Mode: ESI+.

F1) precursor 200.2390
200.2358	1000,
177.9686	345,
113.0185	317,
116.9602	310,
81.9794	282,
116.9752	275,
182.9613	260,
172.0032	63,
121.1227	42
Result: Best ion formula, uncertain: C13H30N+. This scan alone may not settle the call. Some main peaks are unassigned, so the spectrum may be mixed. tR 4.9 min.

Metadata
Organism: Homo sapiens
MS platform: maXis
Preparation in this study: Moist swabs (50% ethanol), extracted in ethanol-water (1:1); reverse-phase C18 LC, ESI positive, Bruker maXis Impact MS/MS.
Material: skin swab
Title: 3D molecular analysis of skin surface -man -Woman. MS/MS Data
